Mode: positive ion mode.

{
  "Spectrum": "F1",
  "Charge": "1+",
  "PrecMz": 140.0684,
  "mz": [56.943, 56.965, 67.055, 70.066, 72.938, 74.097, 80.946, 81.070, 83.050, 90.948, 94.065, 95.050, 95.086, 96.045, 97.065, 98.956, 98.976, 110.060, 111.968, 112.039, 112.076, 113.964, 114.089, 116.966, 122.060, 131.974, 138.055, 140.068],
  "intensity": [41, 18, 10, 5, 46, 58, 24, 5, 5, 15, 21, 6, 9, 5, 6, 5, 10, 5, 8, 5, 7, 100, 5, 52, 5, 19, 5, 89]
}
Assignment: Likely inorganic or metal-containing ion. A better scan would help confirm this. Eluted at 1.0 min.

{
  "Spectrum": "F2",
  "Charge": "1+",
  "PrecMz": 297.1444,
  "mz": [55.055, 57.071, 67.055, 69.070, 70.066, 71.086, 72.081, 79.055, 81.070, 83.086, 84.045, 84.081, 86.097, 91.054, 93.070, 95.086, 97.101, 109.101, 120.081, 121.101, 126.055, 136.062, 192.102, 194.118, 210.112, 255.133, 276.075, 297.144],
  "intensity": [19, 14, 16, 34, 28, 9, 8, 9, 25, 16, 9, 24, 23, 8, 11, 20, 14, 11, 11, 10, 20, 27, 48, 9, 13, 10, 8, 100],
  "annotation": ["C4H7+", "C4H9+", "C5H7+", "C5H9+", "C4H8N+", "C5H11+", "C4H10N+", "C6H7+", "C6H9+", "C6H11+", "C4H6NO+", "C5H10N+", "C5H12N+", "C7H7+", "C7H9+", "C7H11+", "C7H13+", "C8H13+", "C8H10N+", "C9H13+", "C6H8NO2+", "C4H10NO4+", "C11H14NO2+", "C11H16NO2+", "C11H16NO3+ (loss of C3H5NO2)", "", "", "precursor"]
}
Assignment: Ion formula probably C14H21N2O5+. A better scan would help confirm this. Eluted at 1.0 min.

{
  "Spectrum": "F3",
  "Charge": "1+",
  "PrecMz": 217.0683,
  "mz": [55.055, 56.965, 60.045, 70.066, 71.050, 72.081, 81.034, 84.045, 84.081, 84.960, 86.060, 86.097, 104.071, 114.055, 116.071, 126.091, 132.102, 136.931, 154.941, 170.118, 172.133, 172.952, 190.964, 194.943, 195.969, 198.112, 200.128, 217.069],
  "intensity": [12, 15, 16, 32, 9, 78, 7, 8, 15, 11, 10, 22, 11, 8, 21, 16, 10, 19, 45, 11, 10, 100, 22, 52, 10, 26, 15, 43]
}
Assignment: By mass alone: 114.055 C5H8NO2+, 86.060 C4H8NO+, 84.045 C4H6NO+, 81.034 C5H5O+, 71.050 C4H7O+, 70.066 C4H8N+, 60.045 C2H6NO+, 55.055 C4H7+. Often a marker: 70.066 (proline immonium); isomers are possible. Eluted at 1.0 min.

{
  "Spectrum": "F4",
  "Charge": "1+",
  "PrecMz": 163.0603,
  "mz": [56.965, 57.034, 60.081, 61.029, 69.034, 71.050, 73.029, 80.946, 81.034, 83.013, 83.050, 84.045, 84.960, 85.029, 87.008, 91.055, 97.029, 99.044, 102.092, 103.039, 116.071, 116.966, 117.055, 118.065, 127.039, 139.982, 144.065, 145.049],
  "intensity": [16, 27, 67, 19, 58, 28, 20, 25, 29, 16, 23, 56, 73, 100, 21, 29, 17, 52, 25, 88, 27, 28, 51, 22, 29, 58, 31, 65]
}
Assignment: Mass differences fit H2O to 145.049, CH2O2 to 117.055, C2H4O2 to 103.039, CH2O2 + H2O to 99.044. By mass alone: 117.055 C5H9O3+, 103.039 C4H7O3+, 97.029 C5H5O2+, 87.008 C3H3O3+, 85.029 C4H5O2+, 84.045 C4H6NO+, 83.050 C5H7O+, 73.029 C3H5O2+, 71.050 C4H7O+, 69.034 C4H5O+, 61.029 C2H5O2+, 57.034 C3H5O+. Often a marker: 85.029 (the acylcarnitine marker), 84.045 (glutamate or glutamine fragment); isomers are possible. Eluted at 1.0 min.

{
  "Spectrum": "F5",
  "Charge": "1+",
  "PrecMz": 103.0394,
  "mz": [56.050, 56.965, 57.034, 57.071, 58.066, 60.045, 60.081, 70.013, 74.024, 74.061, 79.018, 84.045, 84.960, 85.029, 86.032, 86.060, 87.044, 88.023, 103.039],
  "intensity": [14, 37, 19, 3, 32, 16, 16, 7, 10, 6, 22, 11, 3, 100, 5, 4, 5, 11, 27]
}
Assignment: Ion formula C4H7O3+; adduct and structure open. Possibly formed in the source. Eluted at 1.0 min.

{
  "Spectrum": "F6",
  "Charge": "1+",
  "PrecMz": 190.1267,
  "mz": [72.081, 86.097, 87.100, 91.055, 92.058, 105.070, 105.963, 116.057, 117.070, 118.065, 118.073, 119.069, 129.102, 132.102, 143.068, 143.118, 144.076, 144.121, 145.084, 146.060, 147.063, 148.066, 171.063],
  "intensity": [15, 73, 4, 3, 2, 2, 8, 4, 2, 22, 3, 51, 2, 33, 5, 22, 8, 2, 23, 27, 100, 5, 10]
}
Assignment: Ion formula C8H17N2O3+; adduct and structure open. What was isolated is the M+1 isotope of that ion. Eluted at 1.0 min.

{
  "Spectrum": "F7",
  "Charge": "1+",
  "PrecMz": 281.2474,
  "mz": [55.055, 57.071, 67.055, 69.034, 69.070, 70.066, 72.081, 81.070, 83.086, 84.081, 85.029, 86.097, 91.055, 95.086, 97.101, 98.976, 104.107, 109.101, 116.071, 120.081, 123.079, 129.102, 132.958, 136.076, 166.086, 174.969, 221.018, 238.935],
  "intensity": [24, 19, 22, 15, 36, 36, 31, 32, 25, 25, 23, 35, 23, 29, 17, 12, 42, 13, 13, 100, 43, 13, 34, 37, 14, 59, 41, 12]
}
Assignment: By mass alone: 109.101 C8H13+, 97.101 C7H13+, 95.086 C7H11+, 85.029 C4H5O2+, 83.086 C6H11+, 81.070 C6H9+, 72.081 C4H10N+, 70.066 C4H8N+, 69.070 C5H9+, 69.034 C4H5O+, 67.055 C5H7+, 57.071 C4H9+, 55.055 C4H7+. Often a marker: 70.066 (proline immonium); isomers are possible. Eluted at 1.0 min.

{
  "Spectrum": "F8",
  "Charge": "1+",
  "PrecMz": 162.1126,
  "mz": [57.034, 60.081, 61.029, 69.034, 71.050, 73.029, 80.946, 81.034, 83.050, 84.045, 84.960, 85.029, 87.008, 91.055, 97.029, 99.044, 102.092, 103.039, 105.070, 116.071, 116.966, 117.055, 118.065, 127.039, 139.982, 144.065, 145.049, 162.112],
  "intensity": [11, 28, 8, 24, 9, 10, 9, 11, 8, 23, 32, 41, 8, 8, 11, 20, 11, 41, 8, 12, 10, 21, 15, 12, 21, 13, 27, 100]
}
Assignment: Mass differences fit C2H7N to 117.055, C2H6O to 116.071, C3H9N to 103.039, C2H4O2 to 102.092. By mass alone: 117.055 C5H9O3+, 116.071 C5H10NO2+, 103.039 C4H7O3+, 73.029 C3H5O2+, 71.050 C4H7O+, 61.029 C2H5O2+, 60.081 C3H10N+, 57.034 C3H5O+. Eluted at 1.0 min.

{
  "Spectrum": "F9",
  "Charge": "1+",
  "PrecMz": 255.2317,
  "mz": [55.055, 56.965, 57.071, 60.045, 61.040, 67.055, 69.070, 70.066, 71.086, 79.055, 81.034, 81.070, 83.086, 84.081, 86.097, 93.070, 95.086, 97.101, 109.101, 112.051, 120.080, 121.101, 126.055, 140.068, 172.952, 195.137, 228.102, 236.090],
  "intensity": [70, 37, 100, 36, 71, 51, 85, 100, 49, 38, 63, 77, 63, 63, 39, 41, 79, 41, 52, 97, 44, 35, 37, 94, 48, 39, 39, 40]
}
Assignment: By mass alone: 109.101 C8H13+, 97.101 C7H13+, 95.086 C7H11+, 83.086 C6H11+, 81.070 C6H9+, 71.086 C5H11+, 69.070 C5H9+, 67.055 C5H7+, 57.071 C4H9+, 55.055 C4H7+. Eluted at 1.0 min.

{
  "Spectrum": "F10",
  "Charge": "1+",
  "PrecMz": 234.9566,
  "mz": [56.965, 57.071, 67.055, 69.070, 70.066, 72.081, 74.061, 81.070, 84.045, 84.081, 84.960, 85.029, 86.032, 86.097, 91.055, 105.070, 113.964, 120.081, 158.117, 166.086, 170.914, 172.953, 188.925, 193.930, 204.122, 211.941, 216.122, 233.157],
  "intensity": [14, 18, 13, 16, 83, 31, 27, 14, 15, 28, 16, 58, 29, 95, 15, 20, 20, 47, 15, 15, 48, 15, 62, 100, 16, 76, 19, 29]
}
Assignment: Likely inorganic or metal-containing ion. A better scan would help confirm this. Eluted at 1.0 min.

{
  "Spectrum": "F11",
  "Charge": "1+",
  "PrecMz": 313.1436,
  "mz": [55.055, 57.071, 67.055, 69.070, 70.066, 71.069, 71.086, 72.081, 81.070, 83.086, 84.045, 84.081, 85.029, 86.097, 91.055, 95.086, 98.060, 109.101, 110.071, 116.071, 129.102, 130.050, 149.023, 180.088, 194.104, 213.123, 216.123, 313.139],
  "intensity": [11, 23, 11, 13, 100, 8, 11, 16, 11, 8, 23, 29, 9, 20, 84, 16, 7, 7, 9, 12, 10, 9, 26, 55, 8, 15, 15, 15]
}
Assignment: By mass alone: 116.071 C5H10NO2+, 109.101 C8H13+, 95.086 C7H11+, 91.055 C7H7+, 86.097 C5H12N+, 85.029 C4H5O2+, 84.081 C5H10N+, 84.045 C4H6NO+, 83.086 C6H11+, 81.070 C6H9+, 72.081 C4H10N+, 71.086 C5H11+, 70.066 C4H8N+, 69.070 C5H9+, 67.055 C5H7+, 57.071 C4H9+, 55.055 C4H7+. Often a marker: 91.055 (benzyl or tropylium), 86.097 (leucine or isoleucine immonium), 84.081 (lysine or pipecolate immonium); isomers are possible. Eluted at 1.0 min.

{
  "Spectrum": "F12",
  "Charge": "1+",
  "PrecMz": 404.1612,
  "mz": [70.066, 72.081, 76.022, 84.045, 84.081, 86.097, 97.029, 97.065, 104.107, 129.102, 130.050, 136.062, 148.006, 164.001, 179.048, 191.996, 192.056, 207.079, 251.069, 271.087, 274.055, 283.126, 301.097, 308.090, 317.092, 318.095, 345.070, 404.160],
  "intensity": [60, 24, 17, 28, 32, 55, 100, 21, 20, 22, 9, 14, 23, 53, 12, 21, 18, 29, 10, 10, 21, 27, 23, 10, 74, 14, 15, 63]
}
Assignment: By mass alone: 130.050 C5H8NO3+, 104.107 C5H14NO+, 97.065 C6H9O+, 97.029 C5H5O2+, 86.097 C5H12N+, 84.081 C5H10N+, 84.045 C4H6NO+, 72.081 C4H10N+, 70.066 C4H8N+. Often a marker: 104.107 (choline), 86.097 (leucine or isoleucine immonium), 84.081 (lysine or pipecolate immonium); isomers are possible. Eluted at 1.0 min.

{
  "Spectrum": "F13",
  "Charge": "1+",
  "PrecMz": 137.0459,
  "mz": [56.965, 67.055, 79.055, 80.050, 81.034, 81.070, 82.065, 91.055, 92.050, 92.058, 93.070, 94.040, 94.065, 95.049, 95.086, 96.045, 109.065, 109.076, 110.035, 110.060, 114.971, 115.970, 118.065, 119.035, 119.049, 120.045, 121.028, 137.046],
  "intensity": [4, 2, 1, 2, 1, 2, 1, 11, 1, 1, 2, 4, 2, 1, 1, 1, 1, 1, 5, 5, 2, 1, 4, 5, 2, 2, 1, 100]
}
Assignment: Ion C5H5N4O+, likely [M+H]+ of C5H4N4O; structure open. Eluted at 1.0 min.

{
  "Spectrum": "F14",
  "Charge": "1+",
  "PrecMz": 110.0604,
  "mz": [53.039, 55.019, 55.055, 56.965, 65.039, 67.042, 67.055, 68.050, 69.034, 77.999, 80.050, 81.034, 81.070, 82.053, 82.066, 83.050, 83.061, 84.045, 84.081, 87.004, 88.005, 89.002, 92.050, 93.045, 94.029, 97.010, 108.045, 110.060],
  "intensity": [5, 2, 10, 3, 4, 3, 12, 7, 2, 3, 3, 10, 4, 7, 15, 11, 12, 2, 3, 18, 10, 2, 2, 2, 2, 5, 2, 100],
  "annotation": ["C4H5+ (loss of C2H3NO)", "C3H3O+ (loss of C3H5N)", "C4H7+ (loss of C2HNO)", "", "C5H5+ (loss of CH3NO)", "", "C5H7+ (loss of HNCO)", "C4H6N+ (loss of C2H2O)", "C4H5O+ (loss of C2H3N)", "", "C5H6N+ (loss of CH2O)", "C5H5O+ (loss of CH3N)", "", "", "C5H8N+ (loss of CO)", "C5H7O+ (loss of HCN)", "", "C4H6NO+ (loss of C2H2)", "", "", "", "", "C6H6N+ (loss of H2O)", "", "C5H4NO+ (loss of CH4)", "", "", "precursor"]
}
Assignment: Ion formula C6H8NO+; adduct and structure open. A better scan would help confirm this. Eluted at 1.0 min.

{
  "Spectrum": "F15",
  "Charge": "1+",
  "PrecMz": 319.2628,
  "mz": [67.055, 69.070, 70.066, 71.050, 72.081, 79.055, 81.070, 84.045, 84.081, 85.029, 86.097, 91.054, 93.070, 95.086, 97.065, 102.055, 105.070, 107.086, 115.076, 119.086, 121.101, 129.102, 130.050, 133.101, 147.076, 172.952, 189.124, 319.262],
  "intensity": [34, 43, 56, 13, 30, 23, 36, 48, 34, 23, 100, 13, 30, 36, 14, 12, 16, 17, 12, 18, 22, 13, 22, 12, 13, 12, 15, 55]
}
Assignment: By mass alone: 133.101 C10H13+, 121.101 C9H13+, 119.086 C9H11+, 107.086 C8H11+, 105.070 C8H9+, 102.055 C4H8NO2+, 97.065 C6H9O+, 95.086 C7H11+, 93.070 C7H9+, 91.054 C7H7+, 86.097 C5H12N+, 85.029 C4H5O2+, 84.081 C5H10N+, 84.045 C4H6NO+, 81.070 C6H9+, 79.055 C6H7+, 72.081 C4H10N+, 71.050 C4H7O+, 70.066 C4H8N+, 69.070 C5H9+, 67.055 C5H7+. Often a marker: 86.097 (leucine or isoleucine immonium), 84.081 (lysine or pipecolate immonium), 84.045 (glutamate or glutamine fragment); isomers are possible. Eluted at 1.0 min.

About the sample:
Source: Mus musculus
Mass spectrometer: Q Exactive Plus
Preparation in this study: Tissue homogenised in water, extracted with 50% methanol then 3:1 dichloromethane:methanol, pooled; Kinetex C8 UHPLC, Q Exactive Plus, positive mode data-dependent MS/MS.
Health: acute Chagas disease
Strain: C3H/HeJ
Material: liver
Treatment: infected, vehicle (water)
Method: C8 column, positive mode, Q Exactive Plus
Time: 17 days after infection
Data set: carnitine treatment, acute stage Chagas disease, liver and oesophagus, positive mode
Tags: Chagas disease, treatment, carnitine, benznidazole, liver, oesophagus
